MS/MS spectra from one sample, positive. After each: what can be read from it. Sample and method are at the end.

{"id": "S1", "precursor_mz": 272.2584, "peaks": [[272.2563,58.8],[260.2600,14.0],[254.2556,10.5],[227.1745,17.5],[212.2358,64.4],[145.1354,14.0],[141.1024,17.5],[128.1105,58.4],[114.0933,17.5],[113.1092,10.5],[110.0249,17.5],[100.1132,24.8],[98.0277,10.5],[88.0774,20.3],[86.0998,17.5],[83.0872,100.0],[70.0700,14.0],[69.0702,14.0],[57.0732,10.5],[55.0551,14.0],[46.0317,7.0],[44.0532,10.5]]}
Low-mass fragments fit 100.1132 C6H14N+, 88.0774 C4H10NO+, 83.0872 C6H11+, 69.0702 C5H9+, 55.0551 C4H7+. Retention time: 0.9 min.

{"id": "S2", "precursor_mz": 362.3256, "peaks": [[362.3256,85.5,"C20H44NO4+ (precursor)"],[344.3099,9.3],[320.3007,5.7],[300.2824,7.0],[256.2650,100.0,"C16H34NO+"],[109.1012,5.1,"C8H13+"],[102.0913,8.7,"C5H12NO+"],[88.0787,5.4],[70.0688,4.0]]}
Best ion formula, uncertain: C20H44NO4+. The call may need more than this one scan. Retention time: 0.9 min.
Candidates, with the chance of each: CCCCCCCCCCCCN(CCOCCO)CCOCCO as [M+H]+, p=0.16 | CCCCCCCCCCCC[N+](CCO)(CCO)CCOCCO as [M]+ (in silico), p=0.05 | not listed, p=0.79

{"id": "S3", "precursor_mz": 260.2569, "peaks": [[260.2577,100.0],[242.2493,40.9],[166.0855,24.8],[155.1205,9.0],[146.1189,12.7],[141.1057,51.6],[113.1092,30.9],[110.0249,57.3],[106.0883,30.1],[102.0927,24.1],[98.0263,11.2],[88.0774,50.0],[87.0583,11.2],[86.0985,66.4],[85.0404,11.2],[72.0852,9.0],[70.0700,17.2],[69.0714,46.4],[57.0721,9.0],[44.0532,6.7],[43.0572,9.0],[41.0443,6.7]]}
Composition C15H34NO2+; not identified further. Retention time: 0.9 min.

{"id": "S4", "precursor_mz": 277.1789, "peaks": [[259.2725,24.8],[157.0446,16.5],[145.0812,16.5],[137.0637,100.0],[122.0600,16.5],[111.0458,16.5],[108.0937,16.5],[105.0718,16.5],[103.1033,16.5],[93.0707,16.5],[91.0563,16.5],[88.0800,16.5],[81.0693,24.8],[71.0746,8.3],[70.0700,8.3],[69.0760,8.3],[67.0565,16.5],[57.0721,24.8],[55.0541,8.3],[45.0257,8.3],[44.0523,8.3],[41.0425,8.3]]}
Best ion formula, uncertain: C17H25O3+. Some main peaks are unassigned, so the spectrum may be mixed. Retention time: 0.9 min.

{"id": "S5", "precursor_mz": 540.2790, "peaks": [[534.2615,43.4],[533.2551,26.5],[507.1010,9.9],[461.2363,9.9],[419.0311,12.4],[394.2277,9.9,"C22H28N5O2+"],[327.1957,33.9],[294.1459,100.0],[285.0540,12.4,"C14H9N2O5+"],[283.0527,24.0],[282.1857,9.9],[277.1192,15.7],[247.1424,76.4,"C9H19N4O4+"],[219.1494,35.4],[217.1030,12.4,"C17H13+"],[197.1869,7.4],[177.1143,16.0],[147.0802,39.9],[133.0886,20.1],[120.0839,42.6],[89.0640,12.4],[72.0840,7.4]]}
Best ion formula, uncertain: C28H38N5O6+. Retention time: 0.9 min.
Candidates for C28H37N5O6 [M+H]+, with the chance of each: CC(C)C(NC(=O)C(N)Cc1ccccc1)C(=O)NC(Cc1ccccc1)C(=O)NC(CCC(N)=O)C(=O)O (in silico), p=0.08 | CC(C)C(NC(=O)C(N)Cc1ccccc1)C(=O)NC(CCC(N)=O)C(=O)NC(Cc1ccccc1)C(=O)O (in silico), p=0.04 | not listed, p=0.88

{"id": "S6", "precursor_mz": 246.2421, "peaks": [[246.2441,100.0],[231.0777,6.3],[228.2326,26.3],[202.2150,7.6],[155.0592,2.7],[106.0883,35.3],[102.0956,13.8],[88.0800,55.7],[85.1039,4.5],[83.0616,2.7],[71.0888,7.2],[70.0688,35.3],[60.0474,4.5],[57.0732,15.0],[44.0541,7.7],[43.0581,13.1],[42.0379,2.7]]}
Best ion formula, uncertain: C14H32NO2+. A better scan would help confirm this. Retention time: 0.9 min.

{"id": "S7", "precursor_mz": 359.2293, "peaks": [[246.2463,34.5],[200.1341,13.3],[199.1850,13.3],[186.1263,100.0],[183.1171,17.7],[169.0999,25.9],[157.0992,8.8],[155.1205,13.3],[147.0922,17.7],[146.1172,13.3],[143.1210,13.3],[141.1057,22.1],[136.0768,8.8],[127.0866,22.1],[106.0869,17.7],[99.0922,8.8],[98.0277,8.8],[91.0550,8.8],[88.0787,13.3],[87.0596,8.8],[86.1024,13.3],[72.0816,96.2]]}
Low-mass fragments fit 155.1205 C8H15N2O+, 106.0869 C4H12NO2+, 99.0922 C5H11N2+, 91.0550 C7H7+, 72.0816 C4H10N+. Retention time: 0.9 min.

{"id": "S8", "precursor_mz": 294.1431, "peaks": [[177.1030,31.7,"C10H13N2O+"],[169.0669,15.3,"C12H9O+"],[157.0463,9.2],[141.0723,6.1,"C11H9+"],[137.0653,6.1],[136.0783,62.2,"C8H10NO+"],[120.0807,100.0,"C8H10N+"],[119.0512,9.2,"C8H7O+"],[115.0754,6.1,"C6H11O2+"],[101.0644,6.1],[91.0589,12.3],[87.0451,6.1,"C4H7O2+"],[83.0897,6.1],[75.0281,6.1],[59.0530,12.3]]}
Likely Phe-Gln, NC(=O)CCC(NC(=O)C(N)Cc1ccccc1)C(=O)O or a close isomer (C14H19N3O4, [M+H]+). A better scan would help confirm this. Retention time: 0.9 min.

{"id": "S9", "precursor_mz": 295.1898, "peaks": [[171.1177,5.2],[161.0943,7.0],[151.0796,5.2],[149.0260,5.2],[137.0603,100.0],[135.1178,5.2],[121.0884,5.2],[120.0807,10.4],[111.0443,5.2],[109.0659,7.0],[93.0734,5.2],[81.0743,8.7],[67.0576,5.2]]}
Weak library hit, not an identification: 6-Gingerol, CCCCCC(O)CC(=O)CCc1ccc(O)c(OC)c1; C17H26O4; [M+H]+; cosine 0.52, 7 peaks. Retention time: 0.9 min.

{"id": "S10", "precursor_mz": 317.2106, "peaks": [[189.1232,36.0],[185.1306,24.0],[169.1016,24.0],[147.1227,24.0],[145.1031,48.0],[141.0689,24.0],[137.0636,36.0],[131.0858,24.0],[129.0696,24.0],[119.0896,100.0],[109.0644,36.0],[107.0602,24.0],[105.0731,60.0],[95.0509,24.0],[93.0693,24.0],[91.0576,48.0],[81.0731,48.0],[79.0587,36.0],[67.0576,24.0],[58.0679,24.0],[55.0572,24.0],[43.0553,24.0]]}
Composition C20H29O3+; not identified further. Some main peaks are unassigned, so the spectrum may be mixed. Retention time: 0.9 min.

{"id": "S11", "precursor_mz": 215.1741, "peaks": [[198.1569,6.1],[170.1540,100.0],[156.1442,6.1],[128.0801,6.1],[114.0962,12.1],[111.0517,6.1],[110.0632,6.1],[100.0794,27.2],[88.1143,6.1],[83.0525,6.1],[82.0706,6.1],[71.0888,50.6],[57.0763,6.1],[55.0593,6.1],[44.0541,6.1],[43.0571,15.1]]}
Best ion formula, uncertain: C11H23N2O2+. This ion alone may not settle the call. Some main peaks are unassigned, so the spectrum may be mixed. Retention time: 0.9 min.

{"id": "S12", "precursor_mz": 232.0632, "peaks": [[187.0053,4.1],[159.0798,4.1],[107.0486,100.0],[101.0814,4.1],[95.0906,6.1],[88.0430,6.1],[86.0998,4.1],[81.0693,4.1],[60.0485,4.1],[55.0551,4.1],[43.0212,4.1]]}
Tentative formulas, best first: C9H14NO4S+ (42% of fragment height). Retention time: 0.9 min.

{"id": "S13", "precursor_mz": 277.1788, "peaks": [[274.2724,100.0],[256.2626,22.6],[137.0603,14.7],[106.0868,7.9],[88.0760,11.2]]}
Best ion formula, uncertain: C17H25O3+. This ion alone may not settle the call. Some main peaks are unassigned, so the spectrum may be mixed. Retention time: 0.9 min.

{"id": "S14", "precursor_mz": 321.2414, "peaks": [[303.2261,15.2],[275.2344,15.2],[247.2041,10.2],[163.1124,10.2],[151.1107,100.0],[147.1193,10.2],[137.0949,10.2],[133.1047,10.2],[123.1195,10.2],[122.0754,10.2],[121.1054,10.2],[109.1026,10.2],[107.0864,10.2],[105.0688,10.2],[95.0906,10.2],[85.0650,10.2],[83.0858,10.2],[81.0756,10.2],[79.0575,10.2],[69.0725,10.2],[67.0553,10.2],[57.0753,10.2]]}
Best ion formula, uncertain: C20H33O3+. Retention time: 0.9 min.

{"id": "S15", "precursor_mz": 366.2001, "peaks": [[285.0989,50.0],[284.0772,50.0],[207.1181,50.0,"C16H15+"],[196.1030,50.0],[179.0758,75.0],[159.1117,50.0],[143.1209,25.0],[141.0939,25.0],[140.0726,25.0,"C7H10NO2+"],[137.0587,50.0],[136.0832,75.0],[135.1096,25.0],[120.0823,100.0,"C8H10N+"],[109.1026,50.0,"C8H13+"],[101.0673,75.0],[97.0672,25.0],[90.0547,25.0,"C3H8NO2+"],[89.0599,50.0],[86.0985,75.0,"C5H12N+"],[72.0815,50.0,"C4H10N+"],[71.0509,25.0,"C4H7O+"],[43.0203,50.0]]}
Best ion formula, uncertain: C18H28N3O5+. The call may need more than this one scan. Retention time: 0.9 min.

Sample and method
Organism or sample type: Haliotis discus hannai
Instrument: ABI Sciex 5600 TripleTOF
Study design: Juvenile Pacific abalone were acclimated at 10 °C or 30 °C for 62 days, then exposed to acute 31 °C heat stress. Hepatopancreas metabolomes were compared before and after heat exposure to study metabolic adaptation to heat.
Run details: material: hepatopancreas; acclimation: 30 °C for 62 days; method: positive ion mode, HILIC; treatment: 31 °C acute heat for 3 hours; chromatography: HILIC; Acquity UPLC BEH Amide (100 x 2.1mm, 1.7µm)
Project: Metabolomics Adaptation of Juvenile Pacific Abalone Haliotis discus hannai to Heat Stress
